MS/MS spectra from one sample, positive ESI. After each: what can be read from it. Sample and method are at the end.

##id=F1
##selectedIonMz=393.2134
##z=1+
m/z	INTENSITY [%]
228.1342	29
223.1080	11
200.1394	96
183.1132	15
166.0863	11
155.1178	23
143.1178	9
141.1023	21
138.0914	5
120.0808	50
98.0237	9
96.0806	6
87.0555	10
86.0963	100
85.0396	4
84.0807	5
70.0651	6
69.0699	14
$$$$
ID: [M+H]+ of C19H28N4O5; a weak lead is Asn-Ile-Phe, CCC(C)C(NC(=O)C(N)CC(N)=O)C(=O)NC(Cc1ccccc1)C(=O)O or something close to it. Confidence 0.53. Retention 247 s.
Annotated peaks: 228.1342: C10H18N3O3+ (loss of C9H11NO2) | 223.1080: C11H15N2O3+ (loss of C8H14N2O2) | 200.1394: C9H18N3O2+ (loss of C10H11NO3) | 183.1132: C9H15N2O2+ | 166.0863: C9H12NO2+ | 155.1178: C8H15N2O+ | 143.1178: C7H15N2O+ | 141.1023: C7H13N2O+ | 138.0914: C8H12NO+ | 120.0808: C8H10N+ | 98.0237: C4H4NO2+ | 96.0806: C6H10N+ | 87.0555: C3H7N2O+ | 86.0963: C5H12N+ | 84.0807: C5H10N+ | 70.0651: C4H8N+ | 69.0699: C5H9+
Candidates for C19H28N4O5 [M+H]+, with the chance of each: Asn-Ile-Phe, CCC(C)C(NC(=O)C(N)CC(N)=O)C(=O)NC(Cc1ccccc1)C(=O)O (10%) | Asn-Leu-Phe, CC(C)CC(NC(=O)C(N)CC(N)=O)C(=O)NC(Cc1ccccc1)C(=O)O (8%) | something else (82%)

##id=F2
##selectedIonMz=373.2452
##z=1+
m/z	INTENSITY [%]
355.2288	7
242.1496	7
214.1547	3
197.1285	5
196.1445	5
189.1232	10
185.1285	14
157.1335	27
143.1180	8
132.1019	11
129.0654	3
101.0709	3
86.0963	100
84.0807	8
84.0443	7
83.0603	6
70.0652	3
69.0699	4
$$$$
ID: Ion C17H33N4O5+, likely [M+H]+ of C17H32N4O5; structure open. Confidence 0.89. Retention 244 s.
Annotated peaks: 242.1496: C11H20N3O3+ (loss of C6H13NO2) | 197.1285: C10H17N2O2+ (loss of C7H16N2O3) | 196.1445: C10H18N3O+ (loss of C7H15NO4) | 189.1232: C8H17N2O3+ (loss of C9H16N2O2) | 185.1285: C9H17N2O2+ (loss of C8H16N2O3) | 157.1335: C8H17N2O+ | 143.1180: C7H15N2O+ | 132.1019: C6H14NO2+ | 86.0963: C5H12N+ | 84.0807: C5H10N+ | 84.0443: C4H6NO+ | 83.0603: C4H7N2+ | 69.0699: C5H9+

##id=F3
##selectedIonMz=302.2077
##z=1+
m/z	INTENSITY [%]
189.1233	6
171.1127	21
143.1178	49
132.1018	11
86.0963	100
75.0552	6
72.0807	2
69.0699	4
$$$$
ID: [M+H]+ of C14H27N3O4; a weak lead is Gly-Leu-Ile, CCC(C)C(NC(=O)C(CC(C)C)NC(=O)CN)C(=O)O or something close to it. Confidence 0.50. Retention 242 s.
Annotated peaks: 189.1233: C8H17N2O3+ (loss of C6H11NO) | 171.1127: C8H15N2O2+ (loss of C6H13NO2) | 143.1178: C7H15N2O+ (loss of C7H13NO3) | 132.1018: C6H14NO2+ (loss of C8H14N2O2) | 86.0963: C5H12N+ | 75.0552: C2H7N2O+
Candidates for C14H27N3O4 [M+H]+, with the chance of each: Gly-Ile-Ile, CCC(C)C(NC(=O)C(NC(=O)CN)C(C)CC)C(=O)O (17%) | Gly-Leu-Ile, CCC(C)C(NC(=O)C(CC(C)C)NC(=O)CN)C(=O)O (5%) | Gly-Ile-Leu, CCC(C)C(NC(=O)CN)C(=O)NC(CC(C)C)C(=O)O (4%) | something else (74%)

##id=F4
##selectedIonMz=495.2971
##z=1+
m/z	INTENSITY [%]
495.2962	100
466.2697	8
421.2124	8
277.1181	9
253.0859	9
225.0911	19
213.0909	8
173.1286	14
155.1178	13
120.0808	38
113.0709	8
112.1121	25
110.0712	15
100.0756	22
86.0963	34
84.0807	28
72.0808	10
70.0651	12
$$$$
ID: Ion C28H39N4O4+, likely [M+H]+ of C28H38N4O4; structure open. Confidence 0.83. Retention 252 s.
Annotated peaks: 495.2962: precursor | 466.2697: C27H36N3O4+ (loss of CH3N) | 421.2124: C25H29N2O4+ (loss of C3H10N2) | 277.1181: C14H17N2O4+ | 253.0859: C16H13O3+ | 225.0911: C15H13O2+ | 213.0909: C14H13O2+ | 173.1286: C8H17N2O2+ | 155.1178: C8H15N2O+ | 120.0808: C8H10N+ | 113.0709: C5H9N2O+ | 112.1121: C7H14N+ | 110.0712: C5H8N3+ | 100.0756: C5H10NO+ | 86.0963: C5H12N+ | 84.0807: C5H10N+ | 72.0808: C4H10N+ | 70.0651: C4H8N+
Candidates for C28H38N4O4 [M+H]+, with the chance of each: O=C1CC2NCCCNCCCCN(CCCN1)C(=O)CCc1ccc(O)c(c1)Oc1ccc2cc1 (in silico) (19%) | something else (81%)

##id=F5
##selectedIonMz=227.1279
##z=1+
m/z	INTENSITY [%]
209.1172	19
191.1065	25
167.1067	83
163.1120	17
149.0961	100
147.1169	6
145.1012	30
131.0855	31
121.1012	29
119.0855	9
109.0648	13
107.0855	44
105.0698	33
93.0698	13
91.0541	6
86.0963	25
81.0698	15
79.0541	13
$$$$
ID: Mass differences fit H2O to 209.1172, 2 H2O to 191.1065, C2H4O2 to 167.1067, CH2O2 + H2O to 163.1120. Small ions: 163.1120 C11H15O+, 149.0961 C10H13O+, 147.1169 C11H15+, 121.1012 C9H13+, 119.0855 C9H11+, 109.0648 C7H9O+, 107.0855 C8H11+, 105.0698 C8H9+, 93.0698 C7H9+, 91.0541 C7H7+, 86.0963 C5H12N+, 81.0698 C6H9+, 79.0541 C6H7+. Commonly read as 86.0963 (leucine or isoleucine immonium), though other structures fit. Retention 247 s.

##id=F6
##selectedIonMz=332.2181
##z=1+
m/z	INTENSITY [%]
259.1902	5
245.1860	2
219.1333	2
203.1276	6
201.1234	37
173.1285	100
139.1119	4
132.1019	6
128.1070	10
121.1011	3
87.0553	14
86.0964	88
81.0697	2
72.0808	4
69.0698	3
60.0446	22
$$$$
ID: [M+H]+ of C15H29N3O5; a weak lead is Ser-Ile-Leu, CCC(C)C(NC(=O)C(N)CO)C(=O)NC(CC(C)C)C(=O)O or something close to it. Class: Carboxylic acids and derivatives. Confidence 0.51. Retention 243 s.
Annotated peaks: 259.1902: C14H27O4+ (loss of CH3N3O) | 201.1234: C9H17N2O3+ (loss of C6H13NO2) | 173.1285: C8H17N2O2+ (loss of C7H13NO3) | 132.1019: C6H14NO2+ | 128.1070: C7H14NO+ | 87.0553: C3H7N2O+ | 86.0964: C5H12N+ | 72.0808: C4H10N+ | 60.0446: C2H6NO+
Candidates for C15H29N3O5 [M+H]+, with the chance of each: Ser-Ile-Ile, CCC(C)C(NC(=O)C(NC(=O)C(N)CO)C(C)CC)C(=O)O (16%) | Ser-Ile-Leu, CCC(C)C(NC(=O)C(N)CO)C(=O)NC(CC(C)C)C(=O)O (10%) | Ser-Leu-Leu, CC(C)CC(NC(=O)C(CC(C)C)NC(=O)C(N)CO)C(=O)O (4%) | Ser-Leu-Ile, CCC(C)C(NC(=O)C(CC(C)C)NC(=O)C(N)CO)C(=O)O (4%) | something else (66%)

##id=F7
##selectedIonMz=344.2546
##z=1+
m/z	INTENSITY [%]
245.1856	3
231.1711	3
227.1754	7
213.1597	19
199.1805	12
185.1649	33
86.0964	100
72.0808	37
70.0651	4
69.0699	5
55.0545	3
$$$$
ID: [M+H]+ of C17H33N3O4; a weak lead is Val-Leu-Ile, CCC(C)C(NC(=O)C(CC(C)C)NC(=O)C(N)C(C)C)C(=O)O or something close to it. Class: Polypeptides. Confidence 0.51. Retention 247 s.
Annotated peaks: 227.1754: C12H23N2O2+ (loss of C5H11NO2) | 213.1597: C11H21N2O2+ (loss of C6H13NO2) | 199.1805: C11H23N2O+ (loss of C6H11NO3) | 185.1649: C10H21N2O+ (loss of C7H13NO3) | 86.0964: C5H12N+ | 72.0808: C4H10N+ | 69.0699: C5H9+

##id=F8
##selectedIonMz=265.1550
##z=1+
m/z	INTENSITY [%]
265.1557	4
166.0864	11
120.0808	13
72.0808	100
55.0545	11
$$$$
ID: [M+H]+ of C14H20N2O3; probably Valylphenylalanine, CC(C)C(N)C(=O)NC(Cc1ccccc1)C(=O)O or a near isomer. Confidence 0.77. Retention 248 s.
Annotated peaks: 265.1557: precursor | 166.0864: C9H12NO2+ (loss of C5H9NO) | 120.0808: C8H10N+ (loss of C6H11NO3) | 72.0808: C4H10N+ (loss of C10H11NO3) | 55.0545: C4H7+
Candidates for C14H20N2O3 [M+H]+, with the chance of each: Valylphenylalanine, CC(C)C(N)C(=O)NC(Cc1ccccc1)C(=O)O (77%) | something else (23%)

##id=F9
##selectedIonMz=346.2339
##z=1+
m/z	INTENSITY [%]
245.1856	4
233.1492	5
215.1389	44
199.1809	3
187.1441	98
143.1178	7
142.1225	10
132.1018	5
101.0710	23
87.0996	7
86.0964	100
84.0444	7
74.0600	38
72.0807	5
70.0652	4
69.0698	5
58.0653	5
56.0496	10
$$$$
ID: [M+H]+ of C16H31N3O5; a weak lead is Thr-Leu-Ile, CCC(C)C(NC(=O)C(CC(C)C)NC(=O)C(N)C(C)O)C(=O)O or something close to it. Confidence 0.52. Retention 245 s.
Annotated peaks: 233.1492: C10H21N2O4+ (loss of C6H11NO) | 215.1389: C10H19N2O3+ (loss of C6H13NO2) | 187.1441: C9H19N2O2+ (loss of C7H13NO3) | 143.1178: C7H15N2O+ | 142.1225: C8H16NO+ | 132.1018: C6H14NO2+ | 101.0710: C4H9N2O+ | 86.0964: C5H12N+ | 84.0444: C4H6NO+ | 74.0600: C3H8NO+ | 72.0807: C4H10N+ | 69.0698: C5H9+ | 58.0653: C3H8N+ | 56.0496: C3H6N+
Candidates for C16H31N3O5 [M+H]+, with the chance of each: Thr-Ile-Ile, CCC(C)C(NC(=O)C(NC(=O)C(N)C(C)O)C(C)CC)C(=O)O (13%) | Thr-Ile-Leu, CCC(C)C(NC(=O)C(N)C(C)O)C(=O)NC(CC(C)C)C(=O)O (7%) | Thr-Leu-Ile, CCC(C)C(NC(=O)C(CC(C)C)NC(=O)C(N)C(C)O)C(=O)O (5%) | something else (75%)

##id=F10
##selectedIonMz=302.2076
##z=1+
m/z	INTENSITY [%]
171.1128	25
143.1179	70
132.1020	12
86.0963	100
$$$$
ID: [M+H]+ of C14H27N3O4; a weak lead is Gly-Leu-Ile, CCC(C)C(NC(=O)C(CC(C)C)NC(=O)CN)C(=O)O or something close to it. Confidence 0.50. Retention 246 s.
Annotated peaks: 171.1128: C8H15N2O2+ (loss of C6H13NO2) | 143.1179: C7H15N2O+ (loss of C7H13NO3) | 132.1020: C6H14NO2+ (loss of C8H14N2O2) | 86.0963: C5H12N+
Candidates for C14H27N3O4 [M+H]+, with the chance of each: Gly-Ile-Ile, CCC(C)C(NC(=O)C(NC(=O)CN)C(C)CC)C(=O)O (17%) | Gly-Leu-Ile, CCC(C)C(NC(=O)C(CC(C)C)NC(=O)CN)C(=O)O (5%) | Gly-Ile-Leu, CCC(C)C(NC(=O)CN)C(=O)NC(CC(C)C)C(=O)O (4%) | something else (74%)

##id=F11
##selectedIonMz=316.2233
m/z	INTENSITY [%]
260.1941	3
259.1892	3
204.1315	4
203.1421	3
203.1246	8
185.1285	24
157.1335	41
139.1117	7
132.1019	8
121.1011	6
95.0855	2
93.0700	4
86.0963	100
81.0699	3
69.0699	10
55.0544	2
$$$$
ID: Ion C15H30N3O4+, likely [M+H]+ of C15H29N3O4; structure open. Confidence 0.83. Retention 241 s.
Annotated peaks: 185.1285: C9H17N2O2+ (loss of C6H13NO2) | 157.1335: C8H17N2O+ (loss of C7H13NO3) | 139.1117: C9H15O+ (loss of C6H15N3O3) | 132.1019: C6H14NO2+ (loss of C9H16N2O2) | 121.1011: C9H13+ (loss of C6H17N3O4) | 93.0700: C7H9+ | 86.0963: C5H12N+ | 69.0699: C5H9+

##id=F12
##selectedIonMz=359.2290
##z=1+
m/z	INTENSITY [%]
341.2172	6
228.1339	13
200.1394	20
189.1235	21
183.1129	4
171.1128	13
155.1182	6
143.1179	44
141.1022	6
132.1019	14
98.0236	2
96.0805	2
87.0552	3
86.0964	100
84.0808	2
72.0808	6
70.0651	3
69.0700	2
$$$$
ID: [M+H]+ of C16H30N4O5; a weak lead is Asn-Leu-Ile, CCC(C)C(NC(=O)C(CC(C)C)NC(=O)C(N)CC(N)=O)C(=O)O or something close to it. Confidence 0.51. Retention 248 s.
Annotated peaks: 341.2172: C16H29N4O4+ (loss of H2O) | 228.1339: C10H18N3O3+ (loss of C6H13NO2) | 200.1394: C9H18N3O2+ (loss of C7H13NO3) | 189.1235: C8H17N2O3+ (loss of C8H14N2O2) | 183.1129: C9H15N2O2+ (loss of C7H16N2O3) | 171.1128: C8H15N2O2+ (loss of C8H16N2O3) | 155.1182: C8H15N2O+ | 143.1179: C7H15N2O+ | 141.1022: C7H13N2O+ | 132.1019: C6H14NO2+ | 86.0964: C5H12N+ | 72.0808: C4H10N+
Candidates for C16H30N4O5 [M+H]+, with the chance of each: Asn-Ile-Ile, CCC(C)C(NC(=O)C(NC(=O)C(N)CC(N)=O)C(C)CC)C(=O)O (10%) | Asn-Ile-Leu, CCC(C)C(NC(=O)C(N)CC(N)=O)C(=O)NC(CC(C)C)C(=O)O (4%) | Asn-Leu-Ile, CCC(C)C(NC(=O)C(CC(C)C)NC(=O)C(N)CC(N)=O)C(=O)O (4%) | something else (82%)

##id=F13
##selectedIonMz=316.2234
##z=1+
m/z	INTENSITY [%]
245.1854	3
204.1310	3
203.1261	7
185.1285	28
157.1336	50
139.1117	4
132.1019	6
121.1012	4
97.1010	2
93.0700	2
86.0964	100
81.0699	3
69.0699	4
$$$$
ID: Ion C15H30N3O4+, likely [M+H]+ of C15H29N3O4; structure open. Confidence 0.83. Retention 245 s.
Annotated peaks: 185.1285: C9H17N2O2+ (loss of C6H13NO2) | 157.1336: C8H17N2O+ (loss of C7H13NO3) | 139.1117: C9H15O+ (loss of C6H15N3O3) | 132.1019: C6H14NO2+ (loss of C9H16N2O2) | 121.1012: C9H13+ (loss of C6H17N3O4) | 86.0964: C5H12N+ | 69.0699: C5H9+

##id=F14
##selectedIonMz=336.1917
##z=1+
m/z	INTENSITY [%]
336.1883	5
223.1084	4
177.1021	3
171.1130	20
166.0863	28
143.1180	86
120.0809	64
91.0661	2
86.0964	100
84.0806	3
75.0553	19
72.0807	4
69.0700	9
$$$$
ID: [M+H]+ of C17H25N3O4; a weak lead is Gly-Leu-Phe, CC(C)CC(NC(=O)CN)C(=O)NC(Cc1ccccc1)C(=O)O or something close to it. Confidence 0.52. Retention 249 s.
Annotated peaks: 336.1883: precursor | 171.1130: C8H15N2O2+ (loss of C9H11NO2) | 166.0863: C9H12NO2+ (loss of C8H14N2O2) | 143.1180: C7H15N2O+ (loss of C10H11NO3) | 120.0809: C8H10N+ | 86.0964: C5H12N+ | 75.0553: C2H7N2O+ | 72.0807: C4H10N+ | 69.0700: C5H9+
Candidates for C17H25N3O4 [M+H]+, with the chance of each: Gly-Ile-Phe, CCC(C)C(NC(=O)CN)C(=O)NC(Cc1ccccc1)C(=O)O (22%) | Gly-Leu-Phe, CC(C)CC(NC(=O)CN)C(=O)NC(Cc1ccccc1)C(=O)O (19%) | something else (59%)

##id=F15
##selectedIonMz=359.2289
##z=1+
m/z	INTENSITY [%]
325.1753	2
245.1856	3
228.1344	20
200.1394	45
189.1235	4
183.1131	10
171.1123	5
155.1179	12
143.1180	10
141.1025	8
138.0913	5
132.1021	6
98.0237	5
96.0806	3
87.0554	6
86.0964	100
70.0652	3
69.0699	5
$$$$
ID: [M+H]+ of C16H30N4O5; a weak lead is Asn-Leu-Ile, CCC(C)C(NC(=O)C(CC(C)C)NC(=O)C(N)CC(N)=O)C(=O)O or something close to it. Confidence 0.52. Retention 245 s.
Annotated peaks: 228.1344: C10H18N3O3+ (loss of C6H13NO2) | 200.1394: C9H18N3O2+ (loss of C7H13NO3) | 189.1235: C8H17N2O3+ (loss of C8H14N2O2) | 183.1131: C9H15N2O2+ (loss of C7H16N2O3) | 171.1123: C8H15N2O2+ (loss of C8H16N2O3) | 155.1179: C8H15N2O+ | 143.1180: C7H15N2O+ | 141.1025: C7H13N2O+ | 138.0913: C8H12NO+ | 132.1021: C6H14NO2+ | 98.0237: C4H4NO2+ | 87.0554: C3H7N2O+ | 86.0964: C5H12N+ | 69.0699: C5H9+
Candidates for C16H30N4O5 [M+H]+, with the chance of each: Asn-Ile-Ile, CCC(C)C(NC(=O)C(NC(=O)C(N)CC(N)=O)C(C)CC)C(=O)O (10%) | Asn-Ile-Leu, CCC(C)C(NC(=O)C(N)CC(N)=O)C(=O)NC(CC(C)C)C(=O)O (4%) | Asn-Leu-Ile, CCC(C)C(NC(=O)C(CC(C)C)NC(=O)C(N)CC(N)=O)C(=O)O (4%) | something else (82%)

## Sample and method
Organism: Mus musculus
Acquired on: Q Exactive
Study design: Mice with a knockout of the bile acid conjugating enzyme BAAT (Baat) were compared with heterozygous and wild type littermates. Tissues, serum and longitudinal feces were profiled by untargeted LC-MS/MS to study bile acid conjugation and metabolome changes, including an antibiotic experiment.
Material: feces
Genotype: heterozygous Baat knockout
Extract: 70% methanol
Title: BAAT knockout mouse metabolome
